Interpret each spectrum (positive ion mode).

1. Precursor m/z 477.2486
95.085:56% [C7H11+] 105.070:50% [C8H9+] 107.085:56% [C8H11+] 109.065:53% [C7H9O+] 119.085:74% [C9H11+] 121.101:61% [C9H13+] 135.080:64% [C9H11O+] 385.202:51% [C23H29O5+] 399.217:53% [C24H31O5+] 477.250:100% [C26H37O8+ precursor]
Assignment: C26H37O8+; most likely C26H36O8 as [M+H]+. No structure assigned. Confidence 0.82. RT 579 s.

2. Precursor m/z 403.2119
107.086:25% [C8H11+] 157.101:24% [C12H13+] 159.117:22% [C12H15+] 254.247:49% 311.163:25% [C20H23O3+] 325.180:26% [C21H25O3+] 343.191:24% [C21H27O4+] 371.185:29% [C22H27O5+] 385.199:23% 403.211:100% [C23H31O6+ precursor]
Assignment: Ion formula C23H31O6+; adduct and structure open. Confidence 1.00. RT 587 s.

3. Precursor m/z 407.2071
107.086:57% [C8H11+] 119.086:55% [C9H11+] 171.117:61% [C13H15+] 255.138:62% [C17H19O2+] 269.153:65% [C18H21O2+] 297.148:65% [C19H21O3+] 315.159:66% [C19H23O4+] 329.175:65% [C20H25O4+] 375.178:72% 407.206:100% [C22H31O7+ precursor]
Assignment: C22H31O7+; most likely C22H30O7 as [M+H]+. No structure assigned. Confidence 0.86. RT 590 s.

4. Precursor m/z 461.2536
95.086:85% [C7H11+] 105.070:74% [C8H9+] 107.086:83% [C8H11+] 119.085:100% [C9H11+] 121.101:79% [C9H13+] 133.101:71% [C10H13+] 135.080:76% [C9H11O+] 145.101:77% [C11H13+] 149.096:83% [C10H13O+] 157.100:73% [C12H13+]
Assignment: Best ion formula, uncertain: C26H37O7+. Confidence 0.83. RT 596 s.

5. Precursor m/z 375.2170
171.117:31% [C13H15+] 256.235:100% 283.169:39% [C19H23O2+] 297.185:32% [C20H25O2+] 301.179:34% [C19H25O3+] 315.158:30% [C19H23O4+] 315.195:31% [C20H27O3+] 343.191:46% [C21H27O4+] 357.206:41% [C22H29O4+] 375.216:81% [C22H31O5+ precursor]
Assignment: Ion formula C22H31O5+; adduct and structure open. Confidence 1.00. RT 596 s.

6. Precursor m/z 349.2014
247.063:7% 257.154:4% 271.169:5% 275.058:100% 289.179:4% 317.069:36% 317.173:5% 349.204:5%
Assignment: C20H29O5+; most likely C20H28O5 as [M+H]+. No structure assigned. Some main peaks are unassigned, so the spectrum may be mixed. RT 598 s.

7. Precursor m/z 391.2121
149.023:96% [C8H5O3+] 157.101:48% [C12H13+] 171.117:44% [C13H15+] 187.148:45% [C14H19+] 281.153:62% [C19H21O2+] 299.164:73% [C19H23O3+] 313.179:62% [C20H25O3+] 331.190:52% [C20H27O4+] 359.184:82% [C21H27O5+] 391.211:100% [C22H31O6+ precursor]
Assignment: C22H31O6+; most likely C22H30O6 as [M+H]+. No structure assigned. Confidence 0.82. RT 605 s.

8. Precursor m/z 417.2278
95.086:22% [C7H11+] 107.086:24% [C8H11+] 119.086:20% [C9H11+] 121.101:20% [C9H13+] 145.101:25% [C11H13+] 171.118:20% [C13H15+] 209.133:19% [C16H17+] 325.180:27% [C21H25O3+] 385.199:28% 417.227:100% [C24H33O6+ precursor]
Assignment: Ion formula C24H33O6+; adduct and structure open. Confidence 0.99. RT 616 s.

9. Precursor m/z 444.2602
95.086:41% [C7H11+] 97.065:100% [C6H9O+] 121.101:56% [C9H13+] 137.096:62% [C9H13O+] 149.132:43% [C11H17+] 167.143:43% [C11H19O+] 223.169:92% [C14H23O2+] 257.154:36% 275.164:34% 285.149:41%
Assignment: C22H38NO8+; most likely C22H34O8 as [M+NH4]+. No structure assigned. This scan alone may not settle the call. Confidence 0.86. RT 619 s.

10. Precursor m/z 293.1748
85.065:8% [C5H9O+] 159.117:7% [C12H15+] 161.096:9% [C11H13O+] 173.133:8% [C13H17+] 177.091:23% [C11H13O2+] 203.107:7% [C13H15O2+] 219.138:100% [C14H19O2+] 233.154:9% [C15H21O2+] 261.149:89% [C16H21O3+] 293.177:21% [C17H25O4+ precursor]
Assignment: C17H25O4+; most likely C17H24O4 as [M+H]+. No structure assigned. Confidence 0.84. RT 630 s.

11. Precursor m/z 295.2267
81.070:19% [C6H9+] 85.101:20% [C6H13+] 95.086:19% [C7H11+] 133.101:33% [C10H13+] 165.128:44% [C11H17O+] 217.195:24% [C16H25+] 221.133:65% 263.201:47% [C17H27O2+] 277.216:65% [C18H29O2+] 295.228:100% [C18H31O3+ precursor]
Assignment: C18H31O3+; most likely C18H30O3 as [M+H]+. No structure assigned. Confidence 0.84. RT 638 s.
Possible structures for C18H30O3 [M+H]+ (probability): 8-(5-hexylfuran-2-yl)octanoic acid, CCCCCCc1ccc(CCCCCCCC(=O)O)o1 (16%) | not listed (84%)

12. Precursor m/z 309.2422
95.086:27% [C7H11+] 109.101:23% [C8H13+] 121.101:23% [C9H13+] 133.065:32% [C9H9O+] 175.075:51% 179.143:49% [C12H19O+] 235.112:100% 253.122:79% 277.180:33% 277.216:83% [C18H29O2+]
Assignment: Ion formula C19H33O3+; adduct and structure open. This scan alone may not settle the call. Confidence 0.98. RT 641 s.

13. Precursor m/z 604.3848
87.044:35% [C4H7O2+] 121.065:18% [C8H9O+] 163.075:13% [C10H11O2+] 177.127:100% [C12H17O+ (piece *Cc1cc(C)c(O)c(C(C)(C)C)c1)] 207.102:56% [C12H15O3+] 219.138:8% [C14H19O2+ (piece *C(=O)CCc1cc(C)c(O)c(C(C)(C)C)c1)] 263.164:59% [C16H23O3+ (piece *CCOC(=O)CCc1cc(C)c(O)c(C(C)(C)C)c1)]
Assignment: [M+NH4]+ of C34H50O8, probably Cc1cc(CCC(=O)OCCOCCOCCOC(=O)CCc2cc(C)c(O)c(C(C)(C)C)c2)cc(C(C)(C)C)c1O. Confidence 0.85. RT 645 s.
Possible structures for C34H50O8 [M+NH4]+ (probability): Cc1cc(CCC(=O)OCCOCCOCCOC(=O)CCc2cc(C)c(O)c(C(C)(C)C)c2)cc(C(C)(C)C)c1O (85%) | not listed (15%)

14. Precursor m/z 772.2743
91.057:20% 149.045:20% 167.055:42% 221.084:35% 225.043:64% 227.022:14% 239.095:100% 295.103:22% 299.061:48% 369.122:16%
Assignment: Reads as siloxane background ion. Confidence 0.95. RT 646 s.

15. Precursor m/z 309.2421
81.070:5% [C6H9+] 95.085:5% [C7H11+] 107.085:4% [C8H11+] 179.143:7% [C12H19O+] 193.159:6% [C13H21O+] 231.211:12% [C17H27+] 241.195:8% [C18H25+] 249.221:31% [C17H29O+] 259.205:8% [C18H27O+] 277.216:100% [C18H29O2+]
Assignment: Tentatively the lipid FA 18:3;O methyl ester (C19H32O3, [M+H]+). Confidence 0.69. RT 647 s.

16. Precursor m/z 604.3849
87.044:35% [C4H7O2+] 121.065:18% [C8H9O+] 163.075:12% [C10H11O2+] 177.127:100% [C12H17O+ (piece *Cc1cc(C)c(O)c(C(C)(C)C)c1)] 207.102:56% [C12H15O3+] 219.138:7% [C14H19O2+ (piece *C(=O)CCc1cc(C)c(O)c(C(C)(C)C)c1)] 263.164:65% [C16H23O3+ (piece *CCOC(=O)CCc1cc(C)c(O)c(C(C)(C)C)c1)]
Assignment: [M+NH4]+ of C34H50O8, probably Cc1cc(CCC(=O)OCCOCCOCCOC(=O)CCc2cc(C)c(O)c(C(C)(C)C)c2)cc(C(C)(C)C)c1O. Confidence 0.85. RT 651 s.
Possible structures for C34H50O8 [M+NH4]+ (probability): Cc1cc(CCC(=O)OCCOCCOCCOC(=O)CCc2cc(C)c(O)c(C(C)(C)C)c2)cc(C(C)(C)C)c1O (85%) | not listed (15%)

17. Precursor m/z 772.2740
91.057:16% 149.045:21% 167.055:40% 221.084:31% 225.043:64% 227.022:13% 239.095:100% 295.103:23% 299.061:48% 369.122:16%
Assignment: Reads as siloxane background ion. Confidence 0.95. RT 653 s.

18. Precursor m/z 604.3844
87.044:35% [C4H7O2+] 121.065:18% [C8H9O+] 163.075:12% [C10H11O2+] 177.127:100% [C12H17O+ (piece *Cc1cc(C)c(O)c(C(C)(C)C)c1)] 207.102:56% [C12H15O3+] 219.138:7% [C14H19O2+ (piece *C(=O)CCc1cc(C)c(O)c(C(C)(C)C)c1)] 263.164:60% [C16H23O3+ (piece *CCOC(=O)CCc1cc(C)c(O)c(C(C)(C)C)c1)]
Assignment: [M+NH4]+ of C34H50O8, probably Cc1cc(CCC(=O)OCCOCCOCCOC(=O)CCc2cc(C)c(O)c(C(C)(C)C)c2)cc(C(C)(C)C)c1O. Likely class: Benzene and substituted derivatives. Confidence 0.85. RT 658 s.
Possible structures for C34H50O8 [M+NH4]+ (probability): Cc1cc(CCC(=O)OCCOCCOCCOC(=O)CCc2cc(C)c(O)c(C(C)(C)C)c2)cc(C(C)(C)C)c1O (85%) | not listed (15%)

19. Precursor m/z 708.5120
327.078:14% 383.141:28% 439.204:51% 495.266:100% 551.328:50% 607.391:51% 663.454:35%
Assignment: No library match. Candidate ion formulas, none certain: C44H71NO4P+ (95% of fragment height). Neutral losses: C2H7N to 663.454. RT 659 s.

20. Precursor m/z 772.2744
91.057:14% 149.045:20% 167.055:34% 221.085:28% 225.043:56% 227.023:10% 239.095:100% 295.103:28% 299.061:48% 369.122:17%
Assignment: Reads as siloxane background ion. Confidence 0.95. RT 659 s.

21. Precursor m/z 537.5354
254.248:13% [C16H32NO+] 281.295:30% [C18H37N2+] 282.279:100% [C18H36NO+] 299.305:18% [C18H39N2O+] 309.326:4% [C20H41N2+] 310.310:12% [C20H40NO+] 537.536:7% [C34H69N2O2+ precursor]
Assignment: Tentatively N-[2-(hexadecanoylamino)ethyl]hexadecanamide, CCCCCCCCCCCCCCCC(=O)NCCNC(=O)CCCCCCCCCCCCCCC or a related isomer (C34H68N2O2, [M+H]+). Confidence 0.57. RT 664 s.
Possible structures for C34H68N2O2 [M+H]+ (probability): N-[2-(hexadecanoylamino)ethyl]hexadecanamide, CCCCCCCCCCCCCCCC(=O)NCCNC(=O)CCCCCCCCCCCCCCC (57%) | CCCCCCCCCCCCCCCCCC(=O)NCCNC(=O)CCCCCCCCCCCCC (in silico) (4%) | not listed (39%)

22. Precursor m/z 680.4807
327.078:14% [C18H16O4P+] 383.141:30% [C22H24O4P+] 439.203:55% [C26H32O4P+] 495.266:100% [C30H40O4P+] 551.328:50% [C34H48O4P+] 607.391:51% [C38H56O4P+] 663.454:29% [C42H64O4P+]
Assignment: [M+NH4]+ of C42H63O4P, probably Tris(2,4-di-tert-butylphenyl)phosphate, CC(C)(C)c1ccc(OP(=O)(Oc2ccc(C(C)(C)C)cc2C(C)(C)C)Oc2ccc(C(C)(C)C)cc2C(C)(C)C)c(C(C)(C)C)c1. Confidence 0.84. RT 664 s.
Possible structures for C42H63O4P [M+NH4]+ (probability): Tris(2,4-di-tert-butylphenyl)phosphate, CC(C)(C)c1ccc(OP(=O)(Oc2ccc(C(C)(C)C)cc2C(C)(C)C)Oc2ccc(C(C)(C)C)cc2C(C)(C)C)c(C(C)(C)C)c1 (84%) | not listed (16%)

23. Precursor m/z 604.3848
87.044:35% [C4H7O2+] 121.065:18% [C8H9O+] 163.075:12% [C10H11O2+] 177.127:100% [C12H17O+ (piece *Cc1cc(C)c(O)c(C(C)(C)C)c1)] 207.102:58% [C12H15O3+] 219.138:8% [C14H19O2+ (piece *C(=O)CCc1cc(C)c(O)c(C(C)(C)C)c1)] 263.164:62% [C16H23O3+ (piece *CCOC(=O)CCc1cc(C)c(O)c(C(C)(C)C)c1)]
Assignment: [M+NH4]+ of C34H50O8, probably Cc1cc(CCC(=O)OCCOCCOCCOC(=O)CCc2cc(C)c(O)c(C(C)(C)C)c2)cc(C(C)(C)C)c1O. Confidence 0.85. RT 664 s.
Possible structures for C34H50O8 [M+NH4]+ (probability): Cc1cc(CCC(=O)OCCOCCOCCOC(=O)CCc2cc(C)c(O)c(C(C)(C)C)c2)cc(C(C)(C)C)c1O (85%) | not listed (15%)

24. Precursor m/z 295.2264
121.101:7% [C9H13+] 151.075:73% [C9H11O2+] 163.112:19% [C11H15O+] 183.102:49% [C10H15O3+] 195.138:54% [C12H19O2+] 207.138:100% [C13H19O2+] 239.164:99% [C14H23O3+] 249.186:4% [C16H25O2+]
Assignment: C18H31O3+; most likely C18H30O3 as [M+H]+. No structure assigned. Confidence 0.86. RT 665 s.

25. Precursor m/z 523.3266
83.049:13% [C5H7O+] 109.101:14% [C8H13+] 127.075:11% [C7H11O2+] 299.200:15% [C20H27O2+] 365.211:12% 383.222:14% 427.284:16% [C27H39O4+] 437.268:45% [C28H37O4+] 455.279:100% [C28H39O5+] 473.290:28% [C28H41O6+]
Assignment: C29H47O8+; most likely C29H46O8 as [M+H]+. No structure assigned. Confidence 0.89. RT 666 s.

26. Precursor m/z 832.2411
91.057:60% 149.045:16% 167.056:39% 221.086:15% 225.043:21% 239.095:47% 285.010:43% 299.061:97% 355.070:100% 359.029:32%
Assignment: Reads as siloxane background ion. Confidence 0.95. RT 668 s.

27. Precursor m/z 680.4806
327.077:11% [C18H16O4P+] 383.141:33% [C22H24O4P+] 439.203:54% [C26H32O4P+] 495.266:100% [C30H40O4P+] 551.329:58% [C34H48O4P+] 607.392:51% [C38H56O4P+] 663.454:36% [C42H64O4P+]
Assignment: [M+NH4]+ of C42H63O4P, probably Tris(2,4-di-tert-butylphenyl)phosphate, CC(C)(C)c1ccc(OP(=O)(Oc2ccc(C(C)(C)C)cc2C(C)(C)C)Oc2ccc(C(C)(C)C)cc2C(C)(C)C)c(C(C)(C)C)c1. Likely class: Organic phosphoric acids and derivatives. Confidence 0.84. RT 670 s.
Possible structures for C42H63O4P [M+NH4]+ (probability): Tris(2,4-di-tert-butylphenyl)phosphate, CC(C)(C)c1ccc(OP(=O)(Oc2ccc(C(C)(C)C)cc2C(C)(C)C)Oc2ccc(C(C)(C)C)cc2C(C)(C)C)c(C(C)(C)C)c1 (84%) | not listed (16%)

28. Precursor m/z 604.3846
87.044:33% [C4H7O2+] 121.065:18% [C8H9O+] 125.096:16% [C8H13O+] 163.075:14% [C10H11O2+] 177.127:100% [C12H17O+ (piece *Cc1cc(C)c(O)c(C(C)(C)C)c1)] 203.128:13% [C10H19O4+] 207.102:58% [C12H15O3+] 263.164:63% [C16H23O3+ (piece *CCOC(=O)CCc1cc(C)c(O)c(C(C)(C)C)c1)] 385.259:25% [C21H37O6+] 443.263:13% [C23H39O8+]
Assignment: [M+NH4]+ of C34H50O8, probably Cc1cc(CCC(=O)OCCOCCOCCOC(=O)CCc2cc(C)c(O)c(C(C)(C)C)c2)cc(C(C)(C)C)c1O. Confidence 0.82. RT 671 s.
Possible structures for C34H50O8 [M+NH4]+ (probability): Cc1cc(CCC(=O)OCCOCCOCCOC(=O)CCc2cc(C)c(O)c(C(C)(C)C)c2)cc(C(C)(C)C)c1O (82%) | not listed (18%)

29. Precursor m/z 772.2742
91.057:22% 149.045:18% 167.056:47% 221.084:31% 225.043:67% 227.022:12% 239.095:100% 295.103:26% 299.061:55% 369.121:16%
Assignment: Reads as siloxane background ion. Confidence 0.95. RT 672 s.

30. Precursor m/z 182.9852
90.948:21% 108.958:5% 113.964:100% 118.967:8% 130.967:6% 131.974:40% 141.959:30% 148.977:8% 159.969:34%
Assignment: Probably not a sample metabolite as such: iron adduct ion, FeC5H7N2O2+. Confidence 0.91. RT 673 s.

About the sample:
Source given for the study: environmental samples
MS platform: Q Exactive
Preparation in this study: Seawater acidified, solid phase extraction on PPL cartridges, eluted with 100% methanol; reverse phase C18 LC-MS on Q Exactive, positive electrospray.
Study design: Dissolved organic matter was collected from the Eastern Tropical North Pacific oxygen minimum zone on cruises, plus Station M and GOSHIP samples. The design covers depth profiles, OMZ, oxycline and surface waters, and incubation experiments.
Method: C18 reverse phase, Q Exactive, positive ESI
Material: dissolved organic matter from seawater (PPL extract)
Extract: solid phase extraction (PPL), methanol
Data set: Lab ETNP 2017 and 2018
Keywords: DOM, marine metabolomes
MassIVE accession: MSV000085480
